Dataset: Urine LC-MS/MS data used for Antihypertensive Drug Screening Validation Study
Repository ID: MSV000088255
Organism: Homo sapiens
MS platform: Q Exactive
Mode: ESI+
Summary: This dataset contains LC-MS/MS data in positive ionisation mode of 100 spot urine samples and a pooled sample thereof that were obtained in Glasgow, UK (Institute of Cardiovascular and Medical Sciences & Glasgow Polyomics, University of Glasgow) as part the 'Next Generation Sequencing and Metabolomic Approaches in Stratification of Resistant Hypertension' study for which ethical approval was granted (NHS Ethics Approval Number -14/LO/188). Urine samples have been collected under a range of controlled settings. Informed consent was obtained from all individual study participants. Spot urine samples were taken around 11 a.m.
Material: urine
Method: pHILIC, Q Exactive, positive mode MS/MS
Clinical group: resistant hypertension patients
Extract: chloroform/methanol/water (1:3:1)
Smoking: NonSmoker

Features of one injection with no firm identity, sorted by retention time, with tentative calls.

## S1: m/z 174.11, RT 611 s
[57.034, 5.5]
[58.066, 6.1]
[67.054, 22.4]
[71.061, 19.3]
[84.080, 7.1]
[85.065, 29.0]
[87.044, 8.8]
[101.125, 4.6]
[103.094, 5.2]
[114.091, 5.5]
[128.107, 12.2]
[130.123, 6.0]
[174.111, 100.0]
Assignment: Formula: undetermined. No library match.

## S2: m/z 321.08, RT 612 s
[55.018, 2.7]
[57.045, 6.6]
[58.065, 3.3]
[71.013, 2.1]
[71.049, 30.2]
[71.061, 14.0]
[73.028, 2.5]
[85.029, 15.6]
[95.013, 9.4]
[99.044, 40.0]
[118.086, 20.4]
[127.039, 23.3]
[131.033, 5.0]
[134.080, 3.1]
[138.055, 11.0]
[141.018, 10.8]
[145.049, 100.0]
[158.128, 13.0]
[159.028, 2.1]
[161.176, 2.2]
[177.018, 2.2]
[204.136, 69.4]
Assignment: Low-mass fragments fit 138.055 C7H8NO2+, 127.039 C6H7O3+, 99.044 C5H7O2+, 95.013 C5H3O2+, 85.029 C4H5O2+, 71.061 C3H7N2+, 71.049 C4H7O+, 57.045 C2H5N2+. Formula: undetermined. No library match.

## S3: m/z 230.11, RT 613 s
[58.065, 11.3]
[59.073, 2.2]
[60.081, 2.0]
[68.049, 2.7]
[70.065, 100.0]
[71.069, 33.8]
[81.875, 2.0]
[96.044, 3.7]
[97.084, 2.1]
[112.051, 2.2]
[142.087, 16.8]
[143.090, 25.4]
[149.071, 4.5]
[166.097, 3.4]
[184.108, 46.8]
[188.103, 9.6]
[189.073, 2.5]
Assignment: Low-mass fragments fit 70.065 C4H8N+, 58.065 C3H8N+. Possible markers: 70.065 (proline immonium). Formula: undetermined. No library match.

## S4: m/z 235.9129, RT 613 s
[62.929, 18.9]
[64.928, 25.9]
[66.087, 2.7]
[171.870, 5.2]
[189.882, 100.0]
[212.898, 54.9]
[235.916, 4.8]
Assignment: Reads as inorganic or metal-containing ion.

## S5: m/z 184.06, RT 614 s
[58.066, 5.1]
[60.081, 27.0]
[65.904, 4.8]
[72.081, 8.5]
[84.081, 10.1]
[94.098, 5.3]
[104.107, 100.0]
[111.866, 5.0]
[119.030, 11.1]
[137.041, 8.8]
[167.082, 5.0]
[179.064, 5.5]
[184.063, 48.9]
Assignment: Low-mass fragments fit 84.081 C5H10N+, 72.081 C4H10N+, 60.081 C3H10N+, 58.066 C3H8N+. Formula: undetermined. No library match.

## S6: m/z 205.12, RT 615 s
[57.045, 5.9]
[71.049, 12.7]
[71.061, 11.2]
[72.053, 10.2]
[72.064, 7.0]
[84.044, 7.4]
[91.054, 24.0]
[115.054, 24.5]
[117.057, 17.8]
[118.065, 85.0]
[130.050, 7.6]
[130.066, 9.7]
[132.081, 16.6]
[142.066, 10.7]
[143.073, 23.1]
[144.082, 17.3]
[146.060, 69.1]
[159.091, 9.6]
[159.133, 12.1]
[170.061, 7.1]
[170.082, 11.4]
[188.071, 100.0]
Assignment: Low-mass fragments fit 132.081 C9H10N+, 130.066 C9H8N+, 130.050 C5H8NO3+, 84.044 C4H6NO+, 71.061 C3H7N2+, 71.049 C4H7O+. Formula: undetermined. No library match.

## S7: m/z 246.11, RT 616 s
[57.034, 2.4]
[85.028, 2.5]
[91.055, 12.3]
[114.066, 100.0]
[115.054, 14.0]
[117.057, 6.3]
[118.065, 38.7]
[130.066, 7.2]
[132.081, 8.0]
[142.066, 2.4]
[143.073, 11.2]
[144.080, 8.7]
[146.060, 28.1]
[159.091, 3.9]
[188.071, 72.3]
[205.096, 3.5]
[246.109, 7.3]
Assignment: Low-mass fragments fit 132.081 C9H10N+, 118.065 C8H8N+, 114.066 C4H8N3O+, 91.055 C7H7+. Formula: undetermined. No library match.

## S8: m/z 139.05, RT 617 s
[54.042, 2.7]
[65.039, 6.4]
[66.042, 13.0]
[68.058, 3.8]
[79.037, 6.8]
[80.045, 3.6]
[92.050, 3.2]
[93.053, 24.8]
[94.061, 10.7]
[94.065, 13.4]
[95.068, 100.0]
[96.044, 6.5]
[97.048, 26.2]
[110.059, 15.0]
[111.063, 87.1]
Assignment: Low-mass fragments fit 96.044 C5H6NO+, 65.039 C5H5+. Formula: undetermined. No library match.

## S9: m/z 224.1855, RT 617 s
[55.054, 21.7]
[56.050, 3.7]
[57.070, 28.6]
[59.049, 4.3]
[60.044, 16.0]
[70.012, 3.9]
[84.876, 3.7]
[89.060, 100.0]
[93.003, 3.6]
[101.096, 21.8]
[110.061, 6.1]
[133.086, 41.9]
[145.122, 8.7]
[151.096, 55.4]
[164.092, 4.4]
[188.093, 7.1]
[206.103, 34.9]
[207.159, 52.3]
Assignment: Formula: undetermined. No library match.

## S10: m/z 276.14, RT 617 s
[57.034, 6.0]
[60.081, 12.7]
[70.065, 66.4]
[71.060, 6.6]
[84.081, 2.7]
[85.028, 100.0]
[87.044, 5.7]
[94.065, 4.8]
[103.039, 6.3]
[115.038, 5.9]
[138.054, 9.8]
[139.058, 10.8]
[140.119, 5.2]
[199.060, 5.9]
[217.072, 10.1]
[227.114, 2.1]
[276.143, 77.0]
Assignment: Low-mass fragments fit 71.060 C3H7N2+, 70.065 C4H8N+, 60.081 C3H10N+, 57.034 C3H5O+. Possible markers: 70.065 (proline immonium). Formula: undetermined. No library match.

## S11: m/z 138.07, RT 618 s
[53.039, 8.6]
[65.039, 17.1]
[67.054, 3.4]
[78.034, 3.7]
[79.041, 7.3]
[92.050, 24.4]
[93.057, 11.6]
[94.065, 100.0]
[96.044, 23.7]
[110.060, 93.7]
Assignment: Formula: undetermined. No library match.

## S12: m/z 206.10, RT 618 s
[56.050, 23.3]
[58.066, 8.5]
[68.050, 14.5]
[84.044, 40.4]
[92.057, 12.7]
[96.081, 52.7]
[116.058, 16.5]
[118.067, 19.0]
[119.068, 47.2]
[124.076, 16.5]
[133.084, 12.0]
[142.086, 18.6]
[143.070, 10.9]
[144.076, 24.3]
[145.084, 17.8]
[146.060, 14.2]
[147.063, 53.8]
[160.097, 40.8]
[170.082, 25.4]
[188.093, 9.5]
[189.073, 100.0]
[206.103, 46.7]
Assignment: Tentative composition C11H13N2O2+. The selected precursor is its M+1 isotope peak.

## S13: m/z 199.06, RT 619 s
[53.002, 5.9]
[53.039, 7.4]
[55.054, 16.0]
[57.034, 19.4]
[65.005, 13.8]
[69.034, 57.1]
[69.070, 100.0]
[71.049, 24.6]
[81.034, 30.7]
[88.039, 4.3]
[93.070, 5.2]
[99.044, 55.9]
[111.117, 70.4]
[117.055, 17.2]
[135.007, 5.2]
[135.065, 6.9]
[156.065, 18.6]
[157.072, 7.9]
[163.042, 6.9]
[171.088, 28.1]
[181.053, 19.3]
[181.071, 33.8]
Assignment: Low-mass fragments fit 117.055 C5H9O3+, 99.044 C5H7O2+, 81.034 C5H5O+, 71.049 C4H7O+, 69.070 C5H9+, 69.034 C4H5O+, 57.034 C3H5O+, 55.054 C4H7+. Formula: undetermined. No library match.

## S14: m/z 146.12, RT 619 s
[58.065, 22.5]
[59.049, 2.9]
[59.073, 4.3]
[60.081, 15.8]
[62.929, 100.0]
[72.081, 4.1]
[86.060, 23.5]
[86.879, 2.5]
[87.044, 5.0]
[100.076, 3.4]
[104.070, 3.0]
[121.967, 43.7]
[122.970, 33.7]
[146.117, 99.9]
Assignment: Formula: undetermined. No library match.

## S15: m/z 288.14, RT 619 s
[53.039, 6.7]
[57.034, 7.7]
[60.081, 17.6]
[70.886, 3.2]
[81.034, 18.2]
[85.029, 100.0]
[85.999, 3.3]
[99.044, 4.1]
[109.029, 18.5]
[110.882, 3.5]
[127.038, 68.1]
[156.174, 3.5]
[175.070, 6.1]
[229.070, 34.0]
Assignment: Low-mass fragments fit 109.029 C6H5O2+, 85.029 C4H5O2+, 81.034 C5H5O+, 60.081 C3H10N+, 57.034 C3H5O+, 53.039 C4H5+. Possible markers: 85.029 (the acylcarnitine marker). Formula: undetermined. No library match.
